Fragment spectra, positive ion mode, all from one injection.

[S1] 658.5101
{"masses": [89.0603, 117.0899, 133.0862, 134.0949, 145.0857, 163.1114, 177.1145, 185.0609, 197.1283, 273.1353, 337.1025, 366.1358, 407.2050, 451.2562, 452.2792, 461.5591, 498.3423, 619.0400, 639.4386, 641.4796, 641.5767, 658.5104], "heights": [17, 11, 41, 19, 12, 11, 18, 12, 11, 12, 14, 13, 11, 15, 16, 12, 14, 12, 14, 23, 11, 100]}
Ion formula probably C33H72NO11+. RT 7.2 min.

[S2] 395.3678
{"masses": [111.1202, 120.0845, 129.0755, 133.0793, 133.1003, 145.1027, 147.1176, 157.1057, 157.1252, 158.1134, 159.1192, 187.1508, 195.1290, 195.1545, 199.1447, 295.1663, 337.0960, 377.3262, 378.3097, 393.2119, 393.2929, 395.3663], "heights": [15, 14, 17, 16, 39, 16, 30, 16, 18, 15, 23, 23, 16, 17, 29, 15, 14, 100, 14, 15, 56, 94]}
Ion formula probably C29H47+. The call may need more than this one scan. Much of the strong signal is not assigned to this ion. RT 7.9 min.

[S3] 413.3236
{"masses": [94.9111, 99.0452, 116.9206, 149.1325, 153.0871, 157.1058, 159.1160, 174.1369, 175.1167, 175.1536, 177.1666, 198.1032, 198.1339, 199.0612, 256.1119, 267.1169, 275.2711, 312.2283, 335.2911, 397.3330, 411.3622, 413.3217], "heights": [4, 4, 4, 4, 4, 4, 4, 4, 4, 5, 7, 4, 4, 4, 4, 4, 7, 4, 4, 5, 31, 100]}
Ion formula probably C22H46NaO5+. This ion alone may not settle the call. RT 7.3 min.

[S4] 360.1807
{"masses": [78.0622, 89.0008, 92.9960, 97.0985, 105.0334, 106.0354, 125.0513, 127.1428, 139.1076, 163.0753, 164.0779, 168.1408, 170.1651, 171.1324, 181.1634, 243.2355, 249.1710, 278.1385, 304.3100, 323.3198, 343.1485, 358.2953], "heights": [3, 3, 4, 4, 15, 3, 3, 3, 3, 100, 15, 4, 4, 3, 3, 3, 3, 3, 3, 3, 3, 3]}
Composition C20H26NO5+; not identified further. This scan alone may not settle the call. Confidence 0.96. RT 7.8 min.
Annotated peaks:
m/z 163.0753 C10H11O2+
m/z 105.0334 C7H5O+

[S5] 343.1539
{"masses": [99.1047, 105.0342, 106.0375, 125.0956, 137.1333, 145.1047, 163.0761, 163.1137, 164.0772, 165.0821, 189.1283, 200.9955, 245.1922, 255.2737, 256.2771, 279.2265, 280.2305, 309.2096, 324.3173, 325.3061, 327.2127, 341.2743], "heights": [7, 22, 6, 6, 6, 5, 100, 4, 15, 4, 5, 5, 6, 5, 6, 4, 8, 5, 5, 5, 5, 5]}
[M+H]+ of C20H22O5; best candidate, uncertain: Di(propylene glycol) dibenzoate, CC(COCC(C)OC(=O)c1ccccc1)OC(=O)c1ccccc1. Confidence 0.59. RT 7.6 min.
Structure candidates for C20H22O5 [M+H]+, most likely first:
59% Di(propylene glycol) dibenzoate, CC(COCC(C)OC(=O)c1ccccc1)OC(=O)c1ccccc1
9% 2-(2-benzoyloxypropoxy)propyl benzoate, CC(COC(=O)c1ccccc1)OCC(C)OC(=O)c1ccccc1
6% 3-(3-benzoyloxypropoxy)propyl benzoate, O=C(OCCCOCCCOC(=O)c1ccccc1)c1ccccc1
26% none of these
Annotated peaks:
m/z 189.1283 C13H17O+
m/z 163.0761 C10H11O2+
m/z 137.1333 C10H17+
m/z 125.0956 C8H13O+
m/z 105.0342 C7H5O+

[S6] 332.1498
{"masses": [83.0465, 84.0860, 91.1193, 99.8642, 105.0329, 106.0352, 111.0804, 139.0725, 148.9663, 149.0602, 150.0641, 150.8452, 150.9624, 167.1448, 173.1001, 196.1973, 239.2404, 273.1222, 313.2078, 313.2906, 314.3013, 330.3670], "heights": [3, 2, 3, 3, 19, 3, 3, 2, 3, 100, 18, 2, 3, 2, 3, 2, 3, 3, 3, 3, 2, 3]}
[M+NH4]+ of C18H18O5, probably Diethylene glycol dibenzoate, O=C(OCCOCCOC(=O)c1ccccc1)c1ccccc1. This scan alone may not settle the call. Confidence 0.73. RT 7.8 min.
Structure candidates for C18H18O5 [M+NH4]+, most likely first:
73% Diethylene glycol dibenzoate, O=C(OCCOCCOC(=O)c1ccccc1)c1ccccc1
27% none of these
Annotated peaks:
m/z 149.0602 C9H9O2+
m/z 105.0329 C7H5O+ benzoyl

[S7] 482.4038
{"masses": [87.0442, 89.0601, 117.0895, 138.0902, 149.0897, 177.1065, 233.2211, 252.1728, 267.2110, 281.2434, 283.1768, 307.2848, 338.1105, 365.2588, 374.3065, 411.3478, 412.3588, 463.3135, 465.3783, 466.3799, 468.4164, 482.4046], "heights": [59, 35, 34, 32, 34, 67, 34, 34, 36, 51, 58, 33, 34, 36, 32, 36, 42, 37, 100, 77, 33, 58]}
Ion formula probably C25H56NO7+. The call may need more than this one scan. RT 7.6 min.

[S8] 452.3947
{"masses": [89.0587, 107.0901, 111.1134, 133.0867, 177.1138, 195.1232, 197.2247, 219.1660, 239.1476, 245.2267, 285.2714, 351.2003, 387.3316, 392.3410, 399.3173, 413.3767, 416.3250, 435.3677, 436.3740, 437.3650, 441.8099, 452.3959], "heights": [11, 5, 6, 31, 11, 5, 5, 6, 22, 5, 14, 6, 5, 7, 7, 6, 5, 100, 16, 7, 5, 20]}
[M+NH4]+ of C24H50O6; a weak lead is CCCCCCCCCCCCCCOCCOCCOCCOCCOCCO or something close to it. This scan alone may not settle the call. Confidence 0.60. RT 7.5 min.
Structure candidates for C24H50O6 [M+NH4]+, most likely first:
60% CCCCCCCCCCCCCCOCCOCCOCCOCCOCCO
40% none of these
Annotated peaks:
m/z 452.3959 C24H54NO6+ (precursor)
m/z 435.3677 C24H51O6+
m/z 245.2267 C18H29+
m/z 239.1476 C10H23O6+
m/z 195.1232 C8H19O5+

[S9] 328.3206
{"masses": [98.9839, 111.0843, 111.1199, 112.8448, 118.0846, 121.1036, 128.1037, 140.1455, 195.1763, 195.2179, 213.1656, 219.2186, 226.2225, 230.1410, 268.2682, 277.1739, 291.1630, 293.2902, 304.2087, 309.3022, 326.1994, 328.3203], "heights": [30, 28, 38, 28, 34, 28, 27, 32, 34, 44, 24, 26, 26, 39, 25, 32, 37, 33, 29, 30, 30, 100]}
Composition C20H42NO2+; not identified further. This scan alone may not settle the call. Much of the strong signal is not assigned to this ion. RT 8.0 min.

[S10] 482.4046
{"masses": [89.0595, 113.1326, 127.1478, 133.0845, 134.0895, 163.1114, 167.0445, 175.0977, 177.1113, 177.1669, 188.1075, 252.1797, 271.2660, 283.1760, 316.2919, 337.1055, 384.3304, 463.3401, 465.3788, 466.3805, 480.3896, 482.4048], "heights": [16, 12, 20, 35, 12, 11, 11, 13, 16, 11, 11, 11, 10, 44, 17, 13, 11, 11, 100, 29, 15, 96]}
Ion formula probably C25H56NO7+. The call may need more than this one scan. Confidence 0.71. RT 7.2 min.
Structure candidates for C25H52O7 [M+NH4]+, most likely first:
16% CCCCCCCCCCCCCOCCOCCOCCOCCOCCOCCO
6% CCCCCCCCCCCC(C)OCCOCCOCCOCCOCCOCCO (in silico)
78% none of these
Annotated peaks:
m/z 482.4048 C25H56NO7+ (precursor)
m/z 465.3788 C25H53O7+
m/z 283.1760 C12H27O7+
m/z 252.1797 C11H26NO5+
m/z 163.1114 C11H15O+
m/z 127.1478 C9H19+
m/z 113.1326 C8H17+

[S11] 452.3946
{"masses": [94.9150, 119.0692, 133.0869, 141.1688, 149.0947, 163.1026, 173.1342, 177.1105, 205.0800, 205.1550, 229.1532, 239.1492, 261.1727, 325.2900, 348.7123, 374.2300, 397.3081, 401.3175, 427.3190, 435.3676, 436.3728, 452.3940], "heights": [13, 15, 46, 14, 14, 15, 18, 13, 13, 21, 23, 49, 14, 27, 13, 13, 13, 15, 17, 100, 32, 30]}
Likely formula C24H50O6 ([M+NH4]+, ion C24H54NO6+). RT 7.2 min.

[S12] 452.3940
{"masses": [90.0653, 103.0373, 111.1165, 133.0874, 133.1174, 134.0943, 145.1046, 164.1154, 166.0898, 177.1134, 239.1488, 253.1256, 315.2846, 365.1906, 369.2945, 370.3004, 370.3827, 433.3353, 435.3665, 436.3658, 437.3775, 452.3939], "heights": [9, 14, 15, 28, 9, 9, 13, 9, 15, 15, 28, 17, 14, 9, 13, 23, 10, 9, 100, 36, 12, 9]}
Ion formula probably C24H54NO6+. This scan alone may not settle the call. Confidence 0.72. RT 7.1 min.
Annotated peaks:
m/z 452.3939 C24H54NO6+ (precursor)
m/z 436.3658 C23H50NO6+
m/z 435.3665 C24H51O6+
m/z 239.1488 C10H23O6+
m/z 111.1165 C8H15+

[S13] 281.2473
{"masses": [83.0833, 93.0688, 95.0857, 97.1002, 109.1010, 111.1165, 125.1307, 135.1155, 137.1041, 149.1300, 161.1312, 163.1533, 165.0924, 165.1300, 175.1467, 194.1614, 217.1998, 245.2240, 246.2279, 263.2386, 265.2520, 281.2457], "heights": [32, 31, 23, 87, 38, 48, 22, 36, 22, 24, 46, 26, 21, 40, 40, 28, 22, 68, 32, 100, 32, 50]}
A weak lead: FA 18:2, C18H32O2, [M+H]+. Much of the strong signal is not assigned to this ion. RT 7.4 min.

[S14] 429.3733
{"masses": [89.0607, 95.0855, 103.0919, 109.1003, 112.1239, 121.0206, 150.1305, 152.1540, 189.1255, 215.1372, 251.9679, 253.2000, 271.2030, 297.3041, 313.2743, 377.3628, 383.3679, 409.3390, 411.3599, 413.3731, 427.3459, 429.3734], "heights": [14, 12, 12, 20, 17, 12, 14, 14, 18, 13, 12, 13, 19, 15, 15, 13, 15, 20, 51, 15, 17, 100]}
Composition C29H49O2+; not identified further. RT 7.6 min.

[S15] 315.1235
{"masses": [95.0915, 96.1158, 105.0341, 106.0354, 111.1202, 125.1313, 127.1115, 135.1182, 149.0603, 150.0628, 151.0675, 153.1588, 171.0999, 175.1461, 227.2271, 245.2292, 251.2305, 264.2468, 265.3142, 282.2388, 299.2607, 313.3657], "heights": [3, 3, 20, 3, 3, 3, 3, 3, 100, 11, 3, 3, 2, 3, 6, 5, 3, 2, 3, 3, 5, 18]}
[M+H]+ of C18H18O5; a weak lead is Diethylene glycol dibenzoate, O=C(OCCOCCOC(=O)c1ccccc1)c1ccccc1 or something close to it. This scan alone may not settle the call. Confidence 0.69. RT 7.0 min.
Structure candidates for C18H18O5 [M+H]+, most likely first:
31% Diethylene glycol dibenzoate, O=C(OCCOCCOC(=O)c1ccccc1)c1ccccc1
69% none of these
Annotated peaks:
m/z 149.0603 C9H9O2+
m/z 105.0341 C7H5O+

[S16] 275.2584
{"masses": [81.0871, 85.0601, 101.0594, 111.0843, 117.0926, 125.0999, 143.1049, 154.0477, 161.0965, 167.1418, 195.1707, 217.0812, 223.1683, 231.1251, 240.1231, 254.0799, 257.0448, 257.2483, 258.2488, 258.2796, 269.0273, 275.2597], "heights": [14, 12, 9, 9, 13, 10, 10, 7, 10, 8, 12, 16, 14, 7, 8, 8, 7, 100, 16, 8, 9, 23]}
Ion formula probably C16H35O3+. RT 7.7 min.

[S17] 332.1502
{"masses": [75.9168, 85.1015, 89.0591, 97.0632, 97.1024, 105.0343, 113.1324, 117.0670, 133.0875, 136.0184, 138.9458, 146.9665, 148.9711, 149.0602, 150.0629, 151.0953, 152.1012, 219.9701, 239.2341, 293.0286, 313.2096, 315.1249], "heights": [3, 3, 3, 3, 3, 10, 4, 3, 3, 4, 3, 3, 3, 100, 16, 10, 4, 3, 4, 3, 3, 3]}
[M+NH4]+ of C18H18O5; best candidate, uncertain: Diethylene glycol dibenzoate, O=C(OCCOCCOC(=O)c1ccccc1)c1ccccc1. Class: Benzene and substituted derivatives. This scan alone may not settle the call. Confidence 0.64. RT 7.1 min.
Structure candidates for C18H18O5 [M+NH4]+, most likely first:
64% Diethylene glycol dibenzoate, O=C(OCCOCCOC(=O)c1ccccc1)c1ccccc1
36% none of these
Annotated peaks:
m/z 149.0602 C9H9O2+
m/z 105.0343 C7H5O+

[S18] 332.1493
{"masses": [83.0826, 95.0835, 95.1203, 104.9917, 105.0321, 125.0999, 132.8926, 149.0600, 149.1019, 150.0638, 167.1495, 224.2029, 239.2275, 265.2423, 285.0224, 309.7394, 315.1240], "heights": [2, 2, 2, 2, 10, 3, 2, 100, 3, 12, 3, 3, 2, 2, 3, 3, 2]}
[M+NH4]+ of C18H18O5, probably Diethylene glycol dibenzoate, O=C(OCCOCCOC(=O)c1ccccc1)c1ccccc1. This scan alone may not settle the call. Confidence 0.73. RT 7.7 min.
Structure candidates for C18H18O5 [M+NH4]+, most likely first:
73% Diethylene glycol dibenzoate, O=C(OCCOCCOC(=O)c1ccccc1)c1ccccc1
27% none of these
Annotated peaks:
m/z 149.0600 C9H9O2+

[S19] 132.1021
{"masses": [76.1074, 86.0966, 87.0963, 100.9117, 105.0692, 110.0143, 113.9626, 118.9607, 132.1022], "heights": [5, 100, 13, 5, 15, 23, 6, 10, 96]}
[M+H]+ of C6H13NO2; a weak lead is Leucine, CC(C)CC(N)C(=O)O or something close to it. Class: Carboxylic acids and derivatives. This scan alone may not settle the call. Confidence 0.51. RT 7.4 min.
Structure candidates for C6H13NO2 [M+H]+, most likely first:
51% Leucine, CC(C)CC(N)C(=O)O
8% Isoleucine, CCC(C)C(N)C(=O)O
41% none of these
Annotated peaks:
m/z 132.1022 C6H14NO2+ (precursor)
m/z 86.0966 C5H12N+

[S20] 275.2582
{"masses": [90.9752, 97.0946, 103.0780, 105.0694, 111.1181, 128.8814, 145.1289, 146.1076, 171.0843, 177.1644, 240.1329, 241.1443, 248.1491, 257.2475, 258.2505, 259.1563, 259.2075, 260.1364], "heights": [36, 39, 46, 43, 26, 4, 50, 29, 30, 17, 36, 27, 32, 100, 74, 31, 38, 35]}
Ion formula probably C16H35O3+. This scan alone may not settle the call. Much of the strong signal is not assigned to this ion. RT 7.8 min.

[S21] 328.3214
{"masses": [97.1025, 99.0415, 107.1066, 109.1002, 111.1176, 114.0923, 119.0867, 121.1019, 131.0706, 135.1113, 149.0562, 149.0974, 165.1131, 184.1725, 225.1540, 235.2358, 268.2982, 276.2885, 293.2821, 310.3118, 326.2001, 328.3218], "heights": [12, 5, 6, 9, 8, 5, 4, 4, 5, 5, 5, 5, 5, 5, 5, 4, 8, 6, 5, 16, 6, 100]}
Composition C20H42NO2+; not identified further. RT 8.0 min.

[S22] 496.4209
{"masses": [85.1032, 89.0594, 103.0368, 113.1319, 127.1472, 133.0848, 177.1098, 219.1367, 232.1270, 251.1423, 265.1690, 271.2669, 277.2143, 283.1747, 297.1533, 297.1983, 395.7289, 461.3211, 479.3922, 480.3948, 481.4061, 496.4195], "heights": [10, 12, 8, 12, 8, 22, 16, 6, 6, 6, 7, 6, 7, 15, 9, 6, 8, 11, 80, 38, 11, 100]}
Ion formula probably C26H58NO7+. RT 7.0 min.

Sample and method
Species: Homo sapiens
Instrument: maXis
Preparation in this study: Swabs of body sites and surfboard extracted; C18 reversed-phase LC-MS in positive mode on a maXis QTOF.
Material: skin swab: Hand
Method: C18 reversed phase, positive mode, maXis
Title: Surferbiome Ireland
Keywords: surfer, american gut
